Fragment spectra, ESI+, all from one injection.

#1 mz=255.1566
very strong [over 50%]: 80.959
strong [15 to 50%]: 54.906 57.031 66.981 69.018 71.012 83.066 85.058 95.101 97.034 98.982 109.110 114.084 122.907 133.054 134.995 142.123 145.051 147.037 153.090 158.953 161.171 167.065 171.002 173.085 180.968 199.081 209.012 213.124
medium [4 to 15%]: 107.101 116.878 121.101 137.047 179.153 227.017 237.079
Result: Unknown. RT = 9.5 min

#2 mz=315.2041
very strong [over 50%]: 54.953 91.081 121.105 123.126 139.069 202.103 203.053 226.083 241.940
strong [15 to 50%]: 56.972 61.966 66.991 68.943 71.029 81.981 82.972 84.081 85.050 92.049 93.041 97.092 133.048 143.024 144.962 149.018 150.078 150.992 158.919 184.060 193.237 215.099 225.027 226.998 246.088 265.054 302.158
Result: Not annotated. RT = 9.4 min

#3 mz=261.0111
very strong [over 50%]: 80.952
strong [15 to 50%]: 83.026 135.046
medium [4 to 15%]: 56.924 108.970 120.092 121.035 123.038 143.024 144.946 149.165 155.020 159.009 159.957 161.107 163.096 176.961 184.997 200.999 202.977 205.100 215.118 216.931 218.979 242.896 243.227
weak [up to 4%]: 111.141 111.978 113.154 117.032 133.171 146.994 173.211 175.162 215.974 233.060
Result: No annotation. RT = 9.5 min

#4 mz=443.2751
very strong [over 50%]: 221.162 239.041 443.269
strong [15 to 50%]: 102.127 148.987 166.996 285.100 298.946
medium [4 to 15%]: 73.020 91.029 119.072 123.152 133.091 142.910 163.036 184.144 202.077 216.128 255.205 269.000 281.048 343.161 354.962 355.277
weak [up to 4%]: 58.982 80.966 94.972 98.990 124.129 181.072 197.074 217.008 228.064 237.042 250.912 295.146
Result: Unassigned. RT = 9.5 min

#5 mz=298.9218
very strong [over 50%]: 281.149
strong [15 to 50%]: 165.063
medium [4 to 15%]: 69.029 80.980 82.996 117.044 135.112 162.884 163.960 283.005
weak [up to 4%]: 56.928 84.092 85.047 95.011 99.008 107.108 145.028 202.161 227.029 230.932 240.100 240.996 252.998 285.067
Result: No confident match or formula. RT = 9.4 min

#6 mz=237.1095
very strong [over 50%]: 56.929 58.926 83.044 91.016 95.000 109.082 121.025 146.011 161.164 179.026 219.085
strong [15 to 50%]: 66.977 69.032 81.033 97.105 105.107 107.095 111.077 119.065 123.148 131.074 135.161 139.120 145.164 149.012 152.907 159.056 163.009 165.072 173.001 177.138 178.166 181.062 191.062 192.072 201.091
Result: No annotation. RT = 9.4 min

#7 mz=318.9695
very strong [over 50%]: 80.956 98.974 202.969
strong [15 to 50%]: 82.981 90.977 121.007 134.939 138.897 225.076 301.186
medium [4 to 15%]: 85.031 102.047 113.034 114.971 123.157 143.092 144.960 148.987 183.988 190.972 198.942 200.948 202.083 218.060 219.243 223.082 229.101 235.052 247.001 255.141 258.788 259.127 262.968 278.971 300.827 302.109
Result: Likely inorganic or metal-containing ion. This scan alone may not settle the call. RT = 9.4 min

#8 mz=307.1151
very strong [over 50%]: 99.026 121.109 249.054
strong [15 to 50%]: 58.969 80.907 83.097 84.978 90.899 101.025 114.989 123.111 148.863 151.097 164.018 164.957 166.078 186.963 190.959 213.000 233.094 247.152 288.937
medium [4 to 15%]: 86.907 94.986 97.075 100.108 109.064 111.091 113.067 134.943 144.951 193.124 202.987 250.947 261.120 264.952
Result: Ion formula probably C14H20NaO6+. This ion alone may not settle the call. Much of the strong signal is not assigned to this ion. RT = 9.5 min

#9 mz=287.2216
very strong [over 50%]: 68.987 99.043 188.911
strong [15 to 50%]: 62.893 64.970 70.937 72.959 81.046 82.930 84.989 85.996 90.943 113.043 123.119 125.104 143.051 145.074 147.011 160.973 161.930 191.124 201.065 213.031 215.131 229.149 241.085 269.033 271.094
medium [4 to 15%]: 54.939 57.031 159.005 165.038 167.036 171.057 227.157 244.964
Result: Ion formula C16H31O4+; adduct and structure open. Much of the strong signal is not assigned to this ion. RT = 9.4 min

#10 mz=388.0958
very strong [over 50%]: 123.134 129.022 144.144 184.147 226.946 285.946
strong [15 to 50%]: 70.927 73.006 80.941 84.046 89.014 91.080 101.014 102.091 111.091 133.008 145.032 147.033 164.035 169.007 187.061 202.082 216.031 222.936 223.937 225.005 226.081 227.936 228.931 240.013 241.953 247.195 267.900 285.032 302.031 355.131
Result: No confident match or formula. RT = 9.4 min

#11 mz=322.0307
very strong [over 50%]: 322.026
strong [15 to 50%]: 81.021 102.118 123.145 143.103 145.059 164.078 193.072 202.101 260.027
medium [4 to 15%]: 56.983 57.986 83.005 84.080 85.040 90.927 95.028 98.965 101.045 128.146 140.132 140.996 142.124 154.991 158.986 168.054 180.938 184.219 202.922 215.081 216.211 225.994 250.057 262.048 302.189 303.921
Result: Not annotated. RT = 9.4 min

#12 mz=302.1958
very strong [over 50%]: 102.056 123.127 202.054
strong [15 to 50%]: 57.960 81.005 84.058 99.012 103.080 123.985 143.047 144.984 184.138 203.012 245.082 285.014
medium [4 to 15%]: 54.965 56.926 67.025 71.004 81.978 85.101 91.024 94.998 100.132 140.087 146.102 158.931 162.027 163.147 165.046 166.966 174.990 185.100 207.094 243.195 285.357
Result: Ion formula probably C15H28NO5+. This scan alone may not settle the call. Much of the strong signal is not assigned to this ion. RT = 9.4 min

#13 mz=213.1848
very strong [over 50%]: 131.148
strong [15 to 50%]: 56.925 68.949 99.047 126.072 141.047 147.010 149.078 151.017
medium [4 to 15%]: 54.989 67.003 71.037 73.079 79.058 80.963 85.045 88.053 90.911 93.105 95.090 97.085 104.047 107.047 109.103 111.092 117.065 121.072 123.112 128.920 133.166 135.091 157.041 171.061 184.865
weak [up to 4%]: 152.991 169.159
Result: Ion formula probably C13H25O2+. Much of the strong signal is not assigned to this ion. RT = 9.4 min

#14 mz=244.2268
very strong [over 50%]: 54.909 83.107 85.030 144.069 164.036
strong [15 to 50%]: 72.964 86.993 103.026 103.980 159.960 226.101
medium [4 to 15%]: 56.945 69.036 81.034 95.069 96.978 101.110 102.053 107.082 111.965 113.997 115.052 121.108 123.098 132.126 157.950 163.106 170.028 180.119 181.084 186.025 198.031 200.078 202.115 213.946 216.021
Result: Ion formula probably C14H30NO2+. Much of the strong signal is not assigned to this ion. RT = 9.4 min

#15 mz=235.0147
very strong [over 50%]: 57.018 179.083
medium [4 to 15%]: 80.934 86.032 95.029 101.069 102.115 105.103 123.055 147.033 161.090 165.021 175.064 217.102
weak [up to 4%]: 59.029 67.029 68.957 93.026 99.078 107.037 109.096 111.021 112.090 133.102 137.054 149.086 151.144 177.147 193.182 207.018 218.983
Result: Ion formula probably C8H8N2NaO3S+. This ion alone may not settle the call. RT = 9.4 min

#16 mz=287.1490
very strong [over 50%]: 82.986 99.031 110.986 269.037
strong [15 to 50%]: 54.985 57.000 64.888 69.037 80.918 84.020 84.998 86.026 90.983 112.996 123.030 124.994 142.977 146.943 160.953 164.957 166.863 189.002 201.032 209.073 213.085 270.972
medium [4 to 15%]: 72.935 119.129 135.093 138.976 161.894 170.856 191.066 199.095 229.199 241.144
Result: Precursor loses CH2O2 to 241.144. RT = 9.4 min

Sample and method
Species: Homo sapiens
Instrument: Orbitrap Eclipse
Method: MS/MS in quadrupole linear ion trap
Material: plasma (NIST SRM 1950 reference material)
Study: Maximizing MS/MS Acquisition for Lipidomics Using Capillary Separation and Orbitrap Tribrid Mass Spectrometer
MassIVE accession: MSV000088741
